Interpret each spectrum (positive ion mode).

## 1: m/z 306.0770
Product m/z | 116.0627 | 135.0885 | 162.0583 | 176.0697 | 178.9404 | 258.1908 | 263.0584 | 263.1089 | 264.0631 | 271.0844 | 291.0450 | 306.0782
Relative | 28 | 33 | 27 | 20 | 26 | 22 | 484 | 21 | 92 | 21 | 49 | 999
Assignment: Likely formula C18H11NO4 ([M+H]+, ion C18H12NO4+). This scan alone may not settle the call. Eluted at 4.0 min.

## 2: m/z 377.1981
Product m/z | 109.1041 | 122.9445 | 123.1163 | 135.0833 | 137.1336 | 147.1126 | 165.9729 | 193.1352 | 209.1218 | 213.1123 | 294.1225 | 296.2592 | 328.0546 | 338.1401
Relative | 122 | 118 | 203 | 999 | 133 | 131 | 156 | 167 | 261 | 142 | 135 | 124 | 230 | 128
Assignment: The ion is C21H29O6+. This scan alone may not settle the call. Much of the strong signal is not assigned to this ion. Eluted at 4.1 min.

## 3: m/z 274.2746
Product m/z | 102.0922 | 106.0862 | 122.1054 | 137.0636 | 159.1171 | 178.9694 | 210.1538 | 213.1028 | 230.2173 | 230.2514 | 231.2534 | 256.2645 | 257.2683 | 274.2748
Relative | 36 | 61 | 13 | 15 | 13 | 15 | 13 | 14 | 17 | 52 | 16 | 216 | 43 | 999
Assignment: Likely formula C16H35NO2 ([M+H]+, ion C16H36NO2+). Eluted at 4.9 min.
Peak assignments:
- 102.0922 = C5H12NO+
- 106.0862 = C4H12NO2+
- 256.2645 = C16H34NO+
- 274.2748 = C16H36NO2+ (precursor)
Structure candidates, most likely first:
- Palmitic acid, CCCCCCCCCCCCCCCC(=O)O as [M+NH4]+ (6%)
- Lauryldiethanolamine, CCCCCCCCCCCCN(CCO)CCO as [M+H]+ (5%)
- none of these (89%)

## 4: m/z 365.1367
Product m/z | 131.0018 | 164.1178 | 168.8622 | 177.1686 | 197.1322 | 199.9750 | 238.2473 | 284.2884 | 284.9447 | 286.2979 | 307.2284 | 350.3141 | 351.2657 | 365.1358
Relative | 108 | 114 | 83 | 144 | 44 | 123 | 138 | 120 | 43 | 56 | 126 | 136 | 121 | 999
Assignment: Tentative composition C20H22NaO5+. This ion alone may not settle the call. Eluted at 6.2 min.

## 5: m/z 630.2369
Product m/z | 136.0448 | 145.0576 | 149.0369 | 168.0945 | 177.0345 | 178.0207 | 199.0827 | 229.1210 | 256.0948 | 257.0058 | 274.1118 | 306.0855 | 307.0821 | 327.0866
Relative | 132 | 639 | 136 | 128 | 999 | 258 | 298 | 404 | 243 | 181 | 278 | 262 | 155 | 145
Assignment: No confident formula. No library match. Eluted at 3.3 min.

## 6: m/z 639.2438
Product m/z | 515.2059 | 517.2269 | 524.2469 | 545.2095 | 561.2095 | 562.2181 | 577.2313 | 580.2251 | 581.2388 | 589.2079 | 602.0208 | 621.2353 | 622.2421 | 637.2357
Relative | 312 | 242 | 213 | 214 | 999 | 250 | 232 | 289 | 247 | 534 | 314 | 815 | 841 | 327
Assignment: Tentative composition C35H35N4O8+. Eluted at 6.1 min.
Peak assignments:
- 524.2469 = C33H34NO5+
- 545.2095 = C34H29N2O5+
- 581.2388 = C33H33N4O6+
- 589.2079 = C34H29N4O6+
- 621.2353 = C35H33N4O7+

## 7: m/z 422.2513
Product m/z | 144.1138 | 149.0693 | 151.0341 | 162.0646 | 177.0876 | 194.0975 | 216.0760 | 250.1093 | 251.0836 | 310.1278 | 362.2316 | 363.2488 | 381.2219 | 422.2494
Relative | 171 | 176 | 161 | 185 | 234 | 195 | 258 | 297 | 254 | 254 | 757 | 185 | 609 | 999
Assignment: Tentative composition C21H37NNaO6+. This ion alone may not settle the call. Eluted at 6.3 min.
Peak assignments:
- 177.0876 = C9H14NaO2+
- 194.0975 = C14H12N+
- 310.1278 = C13H21NNaO6+
- 363.2488 = C20H36NaO4+
- 381.2219 = C19H34NaO6+
- 422.2494 = C21H37NNaO6+ (precursor)

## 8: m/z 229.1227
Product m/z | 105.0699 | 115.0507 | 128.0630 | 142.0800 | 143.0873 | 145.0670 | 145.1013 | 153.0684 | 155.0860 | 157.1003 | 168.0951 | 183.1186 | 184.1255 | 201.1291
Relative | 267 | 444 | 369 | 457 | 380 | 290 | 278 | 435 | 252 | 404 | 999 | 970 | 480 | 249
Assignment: The ion is C15H17O2+. Eluted at 4.5 min.

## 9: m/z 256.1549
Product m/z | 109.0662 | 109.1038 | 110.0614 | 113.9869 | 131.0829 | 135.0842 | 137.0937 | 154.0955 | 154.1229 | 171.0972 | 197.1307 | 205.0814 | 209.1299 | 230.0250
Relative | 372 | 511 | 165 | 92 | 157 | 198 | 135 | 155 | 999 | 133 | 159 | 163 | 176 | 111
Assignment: Tentative composition C13H22NO4+. This scan alone may not settle the call. Much of the strong signal is not assigned to this ion. Eluted at 3.4 min.

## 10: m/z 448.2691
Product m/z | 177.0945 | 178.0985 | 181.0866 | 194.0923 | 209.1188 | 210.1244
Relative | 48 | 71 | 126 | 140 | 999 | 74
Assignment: Tentative composition C25H38NO6+. Eluted at 6.2 min.
Peak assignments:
- 181.0866 = C10H13O3+
- 209.1188 = C12H17O3+

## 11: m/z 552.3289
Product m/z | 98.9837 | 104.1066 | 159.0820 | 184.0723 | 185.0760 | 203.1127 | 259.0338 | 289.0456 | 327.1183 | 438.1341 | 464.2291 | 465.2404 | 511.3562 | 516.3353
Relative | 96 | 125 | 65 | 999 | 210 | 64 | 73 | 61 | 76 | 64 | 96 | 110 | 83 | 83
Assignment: Tentative composition C26H51NO9P+. Eluted at 5.0 min.
Peak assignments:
- 98.9837 = H4O4P+
- 104.1066 = C5H14NO+
- 184.0723 = C5H15NO4P+
- 289.0456 = C11H14O7P+
- 327.1183 = C12H24O8P+

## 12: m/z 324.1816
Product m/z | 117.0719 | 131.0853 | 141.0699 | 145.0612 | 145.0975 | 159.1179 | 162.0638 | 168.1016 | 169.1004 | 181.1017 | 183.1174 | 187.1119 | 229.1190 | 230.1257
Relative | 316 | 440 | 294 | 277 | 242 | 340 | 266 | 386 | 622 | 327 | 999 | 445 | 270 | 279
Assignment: Tentative composition C17H26NO5+. Eluted at 4.6 min.
Peak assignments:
- 131.0853 = C10H11+
- 141.0699 = C11H9+
- 159.1179 = C12H15+
- 168.1016 = C9H14NO2+
- 169.1004 = C13H13+
- 181.1017 = C14H13+
- 183.1174 = C14H15+
- 187.1119 = C13H15O+

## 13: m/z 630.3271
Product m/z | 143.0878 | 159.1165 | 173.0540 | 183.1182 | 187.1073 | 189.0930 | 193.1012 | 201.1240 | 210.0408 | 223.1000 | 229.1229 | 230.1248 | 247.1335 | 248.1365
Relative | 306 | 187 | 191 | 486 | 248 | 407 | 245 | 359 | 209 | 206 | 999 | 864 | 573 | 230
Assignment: Likely formula C17H22O5 ([2M+NH4]+, ion C34H48NO10+). This ion alone may not settle the call. Eluted at 4.6 min.
Peak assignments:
- 159.1165 = C12H15+
- 183.1182 = C14H15+
- 193.1012 = C15H13+
- 210.0408 = C9H8NO5+
- 229.1229 = C15H17O2+
- 247.1335 = C15H19O3+

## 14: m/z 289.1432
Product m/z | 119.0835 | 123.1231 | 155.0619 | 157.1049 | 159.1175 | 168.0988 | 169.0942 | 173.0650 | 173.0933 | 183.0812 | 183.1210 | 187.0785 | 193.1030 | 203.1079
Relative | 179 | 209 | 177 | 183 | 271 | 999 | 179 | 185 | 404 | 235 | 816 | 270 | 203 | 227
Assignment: Likely formula C17H20O4 ([M+H]+, ion C17H21O4+). Much of the strong signal is not assigned to this ion. Eluted at 4.6 min.

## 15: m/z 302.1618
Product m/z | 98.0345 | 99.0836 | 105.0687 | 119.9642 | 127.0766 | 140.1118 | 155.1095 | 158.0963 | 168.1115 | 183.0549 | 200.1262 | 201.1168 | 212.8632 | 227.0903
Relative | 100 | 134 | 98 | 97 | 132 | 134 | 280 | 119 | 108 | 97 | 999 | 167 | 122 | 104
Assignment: Neutral losses: C8H13NO5 to 99.0836. Small ions: 158.0963 C11H12N+, 127.0766 C7H11O2+. No confident formula. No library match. Eluted at 3.6 min.

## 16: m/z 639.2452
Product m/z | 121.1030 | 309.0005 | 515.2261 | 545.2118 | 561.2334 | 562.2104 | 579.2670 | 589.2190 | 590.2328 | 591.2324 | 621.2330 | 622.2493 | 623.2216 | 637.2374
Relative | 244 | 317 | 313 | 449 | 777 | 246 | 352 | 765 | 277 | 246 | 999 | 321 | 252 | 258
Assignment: Tentative composition C35H35N4O8+. This scan alone may not settle the call. Eluted at 6.1 min.
Peak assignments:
- 515.2261 = C29H31N4O5+
- 621.2330 = C35H33N4O7+
Structure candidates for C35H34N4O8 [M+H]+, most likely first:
- C=Cc1c(C)c2cc3nc(c4c5[nH]c(cc6nc(cc1[nH]2)C(C)(O)C6(O)CC)c(C)c5C(=O)C4(O)C(=O)OC)C(C=CC(=O)O)=C3C (in silico) (7%)
- CCC1=C(C)c2cc3[nH]c(cc4nc(c5c6[nH]c(cc1n2)c(C)c6C(=O)C5(O)C(=O)OC)C(C=CC(=O)O)=C4C)c(C)c3C(O)CO (in silico) (4%)
- none of these (89%)

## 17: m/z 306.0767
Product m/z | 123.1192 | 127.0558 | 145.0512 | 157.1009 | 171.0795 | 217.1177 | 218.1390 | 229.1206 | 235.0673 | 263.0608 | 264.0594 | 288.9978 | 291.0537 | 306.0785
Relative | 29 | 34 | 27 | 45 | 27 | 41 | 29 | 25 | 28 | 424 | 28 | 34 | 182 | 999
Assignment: The ion is C18H12NO4+. This scan alone may not settle the call. Eluted at 4.0 min.

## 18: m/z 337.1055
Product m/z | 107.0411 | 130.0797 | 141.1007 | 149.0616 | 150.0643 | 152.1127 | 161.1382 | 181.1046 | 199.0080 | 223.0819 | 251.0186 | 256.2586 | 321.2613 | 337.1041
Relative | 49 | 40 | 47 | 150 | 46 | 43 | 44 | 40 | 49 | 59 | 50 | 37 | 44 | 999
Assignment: Tentative composition C18H18NaO5+. This scan alone may not settle the call. Eluted at 5.6 min.

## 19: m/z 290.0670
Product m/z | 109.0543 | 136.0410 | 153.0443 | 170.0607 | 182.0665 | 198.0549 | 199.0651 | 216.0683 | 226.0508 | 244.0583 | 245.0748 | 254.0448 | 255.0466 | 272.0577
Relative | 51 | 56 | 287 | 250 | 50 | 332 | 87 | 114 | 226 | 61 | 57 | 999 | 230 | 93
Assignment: Neutral losses: 2 H2O to 254.0448, CH2O2 + H2O to 226.0508, C2H2O3 to 216.0683. No confident formula. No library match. Eluted at 3.0 min.

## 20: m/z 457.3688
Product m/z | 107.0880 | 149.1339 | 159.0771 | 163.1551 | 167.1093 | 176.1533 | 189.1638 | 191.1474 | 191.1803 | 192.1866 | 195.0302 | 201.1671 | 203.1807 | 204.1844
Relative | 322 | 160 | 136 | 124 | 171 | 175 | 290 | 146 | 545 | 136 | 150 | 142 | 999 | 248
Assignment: The ion is C30H49O3+. Much of the strong signal is not assigned to this ion. Eluted at 5.7 min.

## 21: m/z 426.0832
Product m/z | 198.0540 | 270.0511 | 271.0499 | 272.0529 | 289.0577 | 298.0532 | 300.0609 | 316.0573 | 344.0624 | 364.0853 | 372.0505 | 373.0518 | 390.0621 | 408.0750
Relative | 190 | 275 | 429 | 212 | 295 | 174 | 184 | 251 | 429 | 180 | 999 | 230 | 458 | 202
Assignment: Neutral losses: H2O to 408.0750, 2 H2O to 390.0621, 3 H2O to 372.0505. No confident formula. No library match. Eluted at 2.9 min.

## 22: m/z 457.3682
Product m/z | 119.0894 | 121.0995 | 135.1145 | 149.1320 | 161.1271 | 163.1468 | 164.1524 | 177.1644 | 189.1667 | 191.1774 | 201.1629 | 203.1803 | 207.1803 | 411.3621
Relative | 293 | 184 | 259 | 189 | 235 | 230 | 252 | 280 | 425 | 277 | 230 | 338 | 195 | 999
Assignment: The ion is C30H49O3+. Much of the strong signal is not assigned to this ion. Eluted at 5.9 min.

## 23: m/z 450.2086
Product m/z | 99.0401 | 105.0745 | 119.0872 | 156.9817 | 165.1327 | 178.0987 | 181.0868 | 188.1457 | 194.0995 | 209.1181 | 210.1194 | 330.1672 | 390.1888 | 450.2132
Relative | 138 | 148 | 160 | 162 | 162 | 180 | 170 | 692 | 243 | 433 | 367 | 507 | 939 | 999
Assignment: Neutral losses: C2H4O2 to 390.1888. No confident formula. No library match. Eluted at 5.1 min.

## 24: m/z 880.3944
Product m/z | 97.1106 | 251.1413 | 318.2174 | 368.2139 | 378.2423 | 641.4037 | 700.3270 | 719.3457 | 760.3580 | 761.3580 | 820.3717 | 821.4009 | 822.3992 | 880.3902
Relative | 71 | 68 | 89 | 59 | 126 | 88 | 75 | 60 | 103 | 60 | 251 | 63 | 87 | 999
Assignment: Neutral losses: C2H4O2 to 820.3717, C6H12O6 to 700.3270. No confident formula. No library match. Eluted at 5.9 min.

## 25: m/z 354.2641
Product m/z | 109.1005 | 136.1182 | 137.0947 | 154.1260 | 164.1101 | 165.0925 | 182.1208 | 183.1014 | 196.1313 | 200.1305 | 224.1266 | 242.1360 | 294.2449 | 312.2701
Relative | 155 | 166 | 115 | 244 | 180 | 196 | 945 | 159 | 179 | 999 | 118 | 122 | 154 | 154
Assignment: Likely formula C20H35NO4 ([M+H]+, ion C20H36NO4+). Much of the strong signal is not assigned to this ion. Eluted at 6.1 min.

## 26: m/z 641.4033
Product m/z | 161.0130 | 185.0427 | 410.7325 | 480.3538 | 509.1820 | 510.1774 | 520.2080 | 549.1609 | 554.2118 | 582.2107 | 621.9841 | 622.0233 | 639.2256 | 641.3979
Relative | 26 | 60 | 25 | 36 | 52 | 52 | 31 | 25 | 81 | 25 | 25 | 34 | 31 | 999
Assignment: Tentative composition C36H58NaO8+. This scan alone may not settle the call. Eluted at 5.9 min.

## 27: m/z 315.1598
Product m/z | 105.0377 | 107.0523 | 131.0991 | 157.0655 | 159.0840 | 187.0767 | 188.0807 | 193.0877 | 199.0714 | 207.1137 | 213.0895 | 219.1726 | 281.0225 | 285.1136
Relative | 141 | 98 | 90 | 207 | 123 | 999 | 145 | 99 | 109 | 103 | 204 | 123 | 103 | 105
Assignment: Likely formula C19H22O4 ([M+H]+, ion C19H23O4+). Eluted at 4.7 min.
Peak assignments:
- 157.0655 = C11H9O+
- 187.0767 = C12H11O2+
- 213.0895 = C14H13O2+
- 285.1136 = C17H17O4+

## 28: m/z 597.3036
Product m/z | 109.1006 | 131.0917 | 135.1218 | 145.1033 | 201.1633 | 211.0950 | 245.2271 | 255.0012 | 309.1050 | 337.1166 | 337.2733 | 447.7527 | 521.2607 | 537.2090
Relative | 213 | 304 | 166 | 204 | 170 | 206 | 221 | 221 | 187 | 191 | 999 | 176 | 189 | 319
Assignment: Tentative composition C27H50O12P+. Eluted at 5.7 min.

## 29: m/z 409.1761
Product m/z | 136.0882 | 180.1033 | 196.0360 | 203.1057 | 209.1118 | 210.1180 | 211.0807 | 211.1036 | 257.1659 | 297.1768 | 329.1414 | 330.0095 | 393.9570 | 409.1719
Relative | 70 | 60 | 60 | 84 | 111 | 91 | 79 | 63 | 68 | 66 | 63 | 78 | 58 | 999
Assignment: Tentative composition C21H26N2NaO5+. This ion alone may not settle the call. Eluted at 5.3 min.
Peak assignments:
- 180.1033 = C10H14NO2+
- 196.0360 = C10H7NNaO2+
- 209.1118 = C7H17N2O5+
- 211.1036 = C8H16N2NaO3+
- 257.1659 = C16H21N2O+
- 409.1719 = C21H26N2NaO5+ (precursor)

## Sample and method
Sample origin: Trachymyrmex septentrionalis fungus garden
Mass spectrometer: maXis
Study design: Fungus garden extracts from Trachymyrmex septentrionalis ant colonies were profiled by LC-MS/MS to test an ion identity networking workflow. The design is observational across colonies, with methanol blanks and a standard mix.
Latitude and longitude as deposited: 35.88 N, 78.76 W
Extract: dichloromethane-methanol 2:1
Material: fungus garden
Method: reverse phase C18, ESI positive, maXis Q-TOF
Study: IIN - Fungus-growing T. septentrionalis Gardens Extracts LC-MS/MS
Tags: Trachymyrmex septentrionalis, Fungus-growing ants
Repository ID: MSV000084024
